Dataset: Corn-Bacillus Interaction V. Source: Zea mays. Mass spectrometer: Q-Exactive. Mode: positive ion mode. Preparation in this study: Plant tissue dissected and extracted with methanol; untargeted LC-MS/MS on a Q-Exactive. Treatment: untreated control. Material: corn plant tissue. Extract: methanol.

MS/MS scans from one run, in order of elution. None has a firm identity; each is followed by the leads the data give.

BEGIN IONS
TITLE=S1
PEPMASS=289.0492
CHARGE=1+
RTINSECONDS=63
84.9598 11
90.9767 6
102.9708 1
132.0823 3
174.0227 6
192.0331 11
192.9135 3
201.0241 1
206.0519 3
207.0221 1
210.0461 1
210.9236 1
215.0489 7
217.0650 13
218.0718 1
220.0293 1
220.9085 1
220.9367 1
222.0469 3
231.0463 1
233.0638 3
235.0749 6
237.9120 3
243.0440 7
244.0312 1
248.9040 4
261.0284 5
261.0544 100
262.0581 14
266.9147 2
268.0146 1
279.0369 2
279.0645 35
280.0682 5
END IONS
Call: Likely iron adduct ion: FeC12H18O3Na+. A better scan would help confirm this. Estimated probability 0.76.

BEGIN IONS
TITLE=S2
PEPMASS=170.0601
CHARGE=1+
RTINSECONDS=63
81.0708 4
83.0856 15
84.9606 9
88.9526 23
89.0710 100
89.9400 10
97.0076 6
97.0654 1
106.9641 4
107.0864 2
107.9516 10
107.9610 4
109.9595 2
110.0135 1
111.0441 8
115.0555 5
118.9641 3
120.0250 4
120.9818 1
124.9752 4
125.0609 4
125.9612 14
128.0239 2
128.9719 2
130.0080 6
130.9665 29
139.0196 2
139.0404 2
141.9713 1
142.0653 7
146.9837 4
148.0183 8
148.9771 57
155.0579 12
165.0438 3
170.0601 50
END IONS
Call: The ion is C11H8NO+. This ion alone may not settle the call. Much of the strong signal is not assigned to this ion.

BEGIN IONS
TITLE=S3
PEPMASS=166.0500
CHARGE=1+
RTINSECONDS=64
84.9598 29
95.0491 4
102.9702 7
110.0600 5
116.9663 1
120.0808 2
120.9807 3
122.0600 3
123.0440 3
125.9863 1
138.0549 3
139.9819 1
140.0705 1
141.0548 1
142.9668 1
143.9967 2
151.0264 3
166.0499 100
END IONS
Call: Likely calcium adduct ion: CaC2H12N3O3+. Estimated probability 0.59.

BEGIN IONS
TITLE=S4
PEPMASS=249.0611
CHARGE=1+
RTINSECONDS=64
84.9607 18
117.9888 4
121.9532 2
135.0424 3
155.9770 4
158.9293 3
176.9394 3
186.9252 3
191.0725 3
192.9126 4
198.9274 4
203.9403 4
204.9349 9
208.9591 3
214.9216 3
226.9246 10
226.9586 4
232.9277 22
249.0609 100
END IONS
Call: Likely iron adduct ion: FeC9H21O2S+. Estimated probability 0.66.

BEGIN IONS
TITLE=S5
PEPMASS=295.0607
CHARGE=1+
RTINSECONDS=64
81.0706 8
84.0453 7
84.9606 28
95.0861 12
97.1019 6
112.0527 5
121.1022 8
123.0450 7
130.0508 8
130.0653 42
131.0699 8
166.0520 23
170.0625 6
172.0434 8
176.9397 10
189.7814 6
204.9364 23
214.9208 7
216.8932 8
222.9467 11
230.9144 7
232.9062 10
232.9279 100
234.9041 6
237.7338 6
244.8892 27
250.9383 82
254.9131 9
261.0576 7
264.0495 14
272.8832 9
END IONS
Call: Reads as inorganic or metal-containing ion. Estimated probability 0.80.

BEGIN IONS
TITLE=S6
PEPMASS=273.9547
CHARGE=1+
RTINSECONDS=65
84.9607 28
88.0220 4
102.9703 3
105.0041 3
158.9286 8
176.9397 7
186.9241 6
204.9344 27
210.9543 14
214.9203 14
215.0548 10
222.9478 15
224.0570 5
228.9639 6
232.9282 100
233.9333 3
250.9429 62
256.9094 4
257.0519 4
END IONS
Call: Reads as inorganic or metal-containing ion. Estimated probability 0.80.

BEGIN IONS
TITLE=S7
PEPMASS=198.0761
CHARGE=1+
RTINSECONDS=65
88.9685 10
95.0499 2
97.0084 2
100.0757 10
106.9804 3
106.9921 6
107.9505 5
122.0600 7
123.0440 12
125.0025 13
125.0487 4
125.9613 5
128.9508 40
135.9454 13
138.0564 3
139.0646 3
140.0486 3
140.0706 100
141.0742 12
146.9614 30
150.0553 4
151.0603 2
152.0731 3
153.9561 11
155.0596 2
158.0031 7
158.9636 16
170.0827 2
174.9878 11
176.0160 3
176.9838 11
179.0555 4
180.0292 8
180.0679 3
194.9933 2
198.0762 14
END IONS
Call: Tentative composition C9H12NO4+. A better scan would help confirm this. Much of the strong signal is not assigned to this ion.

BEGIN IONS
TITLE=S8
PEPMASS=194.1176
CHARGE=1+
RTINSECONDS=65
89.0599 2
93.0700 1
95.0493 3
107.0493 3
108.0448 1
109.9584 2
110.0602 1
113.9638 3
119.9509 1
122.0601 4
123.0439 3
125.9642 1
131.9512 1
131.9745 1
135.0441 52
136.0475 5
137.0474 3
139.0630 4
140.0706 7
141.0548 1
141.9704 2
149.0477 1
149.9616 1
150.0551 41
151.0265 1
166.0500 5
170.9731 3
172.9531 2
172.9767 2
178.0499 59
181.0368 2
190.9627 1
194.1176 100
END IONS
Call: The ion is C11H16NO2+. Estimated probability 0.98.
Peak assignments: 194.1176 C11H16NO2+ (precursor) | 150.0551 C8H8NO2+ loss of C3H8 | 140.0706 C7H10NO2+ loss of C4H6 | 135.0441 C8H7O2+ loss of C3H9N | 123.0439 C7H7O2+ loss of C4H9N | 122.0601 C7H8NO+ loss of C4H8O | 107.0493 C7H7O+ loss of C4H9NO | 95.0493 C6H7O+ loss of C5H9NO

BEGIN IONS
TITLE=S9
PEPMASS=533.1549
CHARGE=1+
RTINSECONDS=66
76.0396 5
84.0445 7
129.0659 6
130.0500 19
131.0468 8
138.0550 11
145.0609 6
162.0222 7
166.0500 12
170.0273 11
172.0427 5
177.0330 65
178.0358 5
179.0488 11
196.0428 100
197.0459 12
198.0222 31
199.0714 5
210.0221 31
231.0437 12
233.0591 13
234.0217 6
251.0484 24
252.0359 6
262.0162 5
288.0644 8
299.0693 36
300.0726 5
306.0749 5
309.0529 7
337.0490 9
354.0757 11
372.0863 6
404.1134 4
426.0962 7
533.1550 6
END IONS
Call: Ion C20H29N4O11S+, likely [M+H]+ of C20H28N4O11S; structure open. Likely class: Carboxylic acids and derivatives. Estimated probability 0.81.
Peak assignments: 533.1550 C20H29N4O11S+ (precursor) | 426.0962 C17H20N3O8S+ loss of C3H9NO3 | 404.1134 C15H22N3O8S+ loss of C5H7NO3 | 372.0863 C14H18N3O7S+ loss of C6H11NO4 | 354.0757 C14H16N3O6S+ loss of C6H13NO5 | 337.0490 C14H13N2O6S+ loss of C6H16N2O5 | 309.0529 C13H13N2O5S+ | 299.0693 C12H15N2O5S+ | 252.0359 C7H10NO9+ | 210.0221 C9H8NO3S+ | 199.0714 C8H11N2O4+ | 198.0222 C8H8NO3S+ | 196.0428 C9H10NO2S+ | 172.0427 C7H10NO2S+ | 170.0273 C7H8NO2S+ | 166.0500 C8H8NO3+ | 162.0222 C5H8NO3S+ | 145.0609 C5H9N2O3+ | 138.0550 C7H8NO2+ | 130.0500 C5H8NO3+ | 129.0659 C5H9N2O2+ | 84.0445 C4H6NO+ | 76.0396 C2H6NO2+

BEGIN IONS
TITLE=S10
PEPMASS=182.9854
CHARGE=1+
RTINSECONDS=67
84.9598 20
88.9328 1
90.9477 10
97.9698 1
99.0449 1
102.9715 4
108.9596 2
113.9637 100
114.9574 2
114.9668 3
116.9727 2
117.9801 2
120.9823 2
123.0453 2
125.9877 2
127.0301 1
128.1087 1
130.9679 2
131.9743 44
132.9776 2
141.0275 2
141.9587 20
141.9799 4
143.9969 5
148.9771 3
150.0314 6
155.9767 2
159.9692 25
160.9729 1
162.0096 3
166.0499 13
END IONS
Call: Reads as inorganic or metal-containing ion. Estimated probability 0.80.

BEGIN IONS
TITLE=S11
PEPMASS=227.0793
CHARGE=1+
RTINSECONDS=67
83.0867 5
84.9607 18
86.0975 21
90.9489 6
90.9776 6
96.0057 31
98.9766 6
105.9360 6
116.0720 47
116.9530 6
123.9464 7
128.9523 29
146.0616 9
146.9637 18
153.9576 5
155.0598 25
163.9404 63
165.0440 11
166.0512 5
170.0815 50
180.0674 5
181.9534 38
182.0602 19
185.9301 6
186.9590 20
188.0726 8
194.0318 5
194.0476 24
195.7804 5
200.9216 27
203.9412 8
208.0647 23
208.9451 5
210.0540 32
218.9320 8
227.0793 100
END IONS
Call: The ion is C11H12N2NaO2+. This ion alone may not settle the call.

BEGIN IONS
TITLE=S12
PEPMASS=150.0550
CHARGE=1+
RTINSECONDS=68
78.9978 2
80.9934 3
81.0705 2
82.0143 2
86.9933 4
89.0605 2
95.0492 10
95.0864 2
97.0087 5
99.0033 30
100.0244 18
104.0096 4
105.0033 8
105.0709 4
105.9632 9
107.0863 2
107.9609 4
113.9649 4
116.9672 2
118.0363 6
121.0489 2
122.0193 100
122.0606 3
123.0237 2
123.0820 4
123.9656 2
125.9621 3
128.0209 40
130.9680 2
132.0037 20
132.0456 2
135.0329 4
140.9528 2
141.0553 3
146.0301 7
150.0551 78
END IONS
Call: Tentative composition C8H8NO2+. A better scan would help confirm this. Much of the strong signal is not assigned to this ion.

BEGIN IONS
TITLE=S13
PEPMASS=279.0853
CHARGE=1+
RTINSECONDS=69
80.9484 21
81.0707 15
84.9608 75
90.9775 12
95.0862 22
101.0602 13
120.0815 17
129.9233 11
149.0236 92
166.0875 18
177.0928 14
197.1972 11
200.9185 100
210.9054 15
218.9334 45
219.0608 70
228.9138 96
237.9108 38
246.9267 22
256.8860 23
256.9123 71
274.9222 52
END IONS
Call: Small ions: 120.0815 C8H10N+, 101.0602 C5H9O2+, 95.0862 C7H11+, 81.0707 C6H9+. Possible markers: 120.0815 (phenylalanine immonium). No formula scored well. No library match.

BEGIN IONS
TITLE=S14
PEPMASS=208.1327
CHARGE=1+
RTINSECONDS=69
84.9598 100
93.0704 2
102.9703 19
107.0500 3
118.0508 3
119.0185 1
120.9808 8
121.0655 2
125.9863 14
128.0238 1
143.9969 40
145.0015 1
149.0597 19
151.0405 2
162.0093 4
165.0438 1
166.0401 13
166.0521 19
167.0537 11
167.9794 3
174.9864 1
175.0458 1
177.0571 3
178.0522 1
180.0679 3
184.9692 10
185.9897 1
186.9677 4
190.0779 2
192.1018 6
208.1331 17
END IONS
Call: Tentative composition C12H18NO2+. Much of the strong signal is not assigned to this ion.

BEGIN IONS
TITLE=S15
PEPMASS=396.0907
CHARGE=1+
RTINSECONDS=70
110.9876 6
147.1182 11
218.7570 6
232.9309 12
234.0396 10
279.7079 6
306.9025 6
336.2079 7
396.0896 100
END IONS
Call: Tentative composition C15H19NNaO10+. A better scan would help confirm this.

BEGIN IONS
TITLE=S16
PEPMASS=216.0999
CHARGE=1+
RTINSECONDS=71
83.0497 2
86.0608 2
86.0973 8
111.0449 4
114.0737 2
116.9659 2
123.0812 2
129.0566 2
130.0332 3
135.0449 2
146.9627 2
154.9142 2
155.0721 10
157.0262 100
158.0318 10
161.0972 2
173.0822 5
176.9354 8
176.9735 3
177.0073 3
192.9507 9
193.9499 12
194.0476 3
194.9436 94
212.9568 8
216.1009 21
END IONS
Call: The ion is C11H15NNaO2+. This ion alone may not settle the call.
